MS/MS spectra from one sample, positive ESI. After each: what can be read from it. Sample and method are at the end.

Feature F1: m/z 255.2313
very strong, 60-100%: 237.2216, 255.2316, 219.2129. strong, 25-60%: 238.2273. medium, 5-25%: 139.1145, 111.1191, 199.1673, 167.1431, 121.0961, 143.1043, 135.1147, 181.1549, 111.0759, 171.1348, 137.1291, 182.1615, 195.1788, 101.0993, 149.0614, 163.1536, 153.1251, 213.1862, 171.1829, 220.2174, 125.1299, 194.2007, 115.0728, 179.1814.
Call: Composition C16H31O2+; not identified further. tR 6.0 min.

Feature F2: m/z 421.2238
very strong, 60-100%: 341.2664 [C18H38NaO4+ (loss of SO3)]. strong, 25-60%: 342.2703. medium, 5-25%: 421.2199 [precursor]. weak, 0-5%: 343.2775, 341.1981, 239.2478, 287.2083, 367.1895, 198.1399, 146.9686, 277.2093, 275.2000, 224.1332, 279.2318, 343.3872, 344.2663, 405.2758, 403.2902.
Call: [M+Na]+ of C18H38O7S; probably 2-[2-(2-dodecoxyethoxy)ethoxy]ethyl hydrogen sulfate, CCCCCCCCCCCCOCCOCCOCCOS(=O)(=O)O or a near isomer. Estimated probability 0.72. tR 6.0 min.
Possible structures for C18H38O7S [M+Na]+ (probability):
  72% 2-[2-(2-dodecoxyethoxy)ethoxy]ethyl hydrogen sulfate, CCCCCCCCCCCCOCCOCCOCCOS(=O)(=O)O
  28% none of these

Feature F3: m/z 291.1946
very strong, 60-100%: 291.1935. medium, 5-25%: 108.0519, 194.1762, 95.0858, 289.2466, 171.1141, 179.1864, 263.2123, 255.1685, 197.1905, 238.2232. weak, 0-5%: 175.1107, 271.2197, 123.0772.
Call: Composition C16H28NaO3+; not identified further. This ion alone may not settle the call. tR 6.0 min.

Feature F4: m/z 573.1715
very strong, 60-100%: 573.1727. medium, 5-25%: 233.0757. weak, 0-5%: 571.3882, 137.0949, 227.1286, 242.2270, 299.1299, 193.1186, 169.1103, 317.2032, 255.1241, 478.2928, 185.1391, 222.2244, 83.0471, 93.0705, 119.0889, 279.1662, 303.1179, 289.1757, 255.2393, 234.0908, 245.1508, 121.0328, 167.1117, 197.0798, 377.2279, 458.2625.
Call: Composition C30H30NaO10+; not identified further. This ion alone may not settle the call. tR 6.0 min.

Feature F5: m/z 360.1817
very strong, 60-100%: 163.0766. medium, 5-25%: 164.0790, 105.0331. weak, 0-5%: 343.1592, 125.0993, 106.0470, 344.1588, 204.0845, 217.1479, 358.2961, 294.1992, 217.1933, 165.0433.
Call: Composition C20H26NO5+; not identified further. This scan alone may not settle the call. tR 6.1 min.

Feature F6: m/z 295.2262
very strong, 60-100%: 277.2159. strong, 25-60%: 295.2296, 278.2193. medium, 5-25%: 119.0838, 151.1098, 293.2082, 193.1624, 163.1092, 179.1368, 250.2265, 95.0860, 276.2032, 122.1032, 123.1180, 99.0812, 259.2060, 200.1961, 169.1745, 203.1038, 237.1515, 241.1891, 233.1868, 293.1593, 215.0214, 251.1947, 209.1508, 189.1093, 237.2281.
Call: Neutral losses: H2O to 277.2159. Low-mass fragments fit 99.0812 C6H11O+, 95.0860 C7H11+. No formula scored well. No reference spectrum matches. tR 6.1 min.

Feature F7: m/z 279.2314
very strong, 60-100%: 279.2319 [precursor]. medium, 5-25%: 149.0242, 261.2226 [C18H29O+ (loss of H2O)], 167.1076 [C10H15O2+], 93.0710 [C7H9+], 153.0932, 107.0861 [C8H11+], 135.0814 [C9H11O+], 219.2125, 243.2103 [C18H27+ (loss of 2 H2O)], 181.1244, 163.1151, 95.0850 [C7H11+], 121.1011 [C9H13+], 205.0871. weak, 0-5%: 133.1011 [C10H13+], 109.1016 [C8H13+], 131.0853 [C10H11+], 137.0970 [C9H13O+], 262.2234, 149.0934, 119.0852 [C9H11+], 220.2147, 139.0739 [C8H11O2+], 151.1508, 81.0699 [C6H9+], 91.0559, 187.1513.
Call: Composition C18H31O2+; not identified further. Estimated probability 1.00. tR 6.3 min.

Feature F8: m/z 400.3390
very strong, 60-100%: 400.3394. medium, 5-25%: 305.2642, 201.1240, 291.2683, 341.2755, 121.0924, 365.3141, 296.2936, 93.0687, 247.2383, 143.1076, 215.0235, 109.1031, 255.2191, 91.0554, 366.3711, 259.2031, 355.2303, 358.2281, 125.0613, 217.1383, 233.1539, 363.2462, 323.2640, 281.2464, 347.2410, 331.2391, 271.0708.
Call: Composition C23H46NO4+; not identified further. This scan alone may not settle the call. tR 6.3 min.

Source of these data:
Sample origin: Homo sapiens
Acquired on: maXis
Preparation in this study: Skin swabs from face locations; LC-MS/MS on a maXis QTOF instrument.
Material: facial skin swab
Treatment: Colgate facial cleanser
Time: day 14, 24 hours after use
Study: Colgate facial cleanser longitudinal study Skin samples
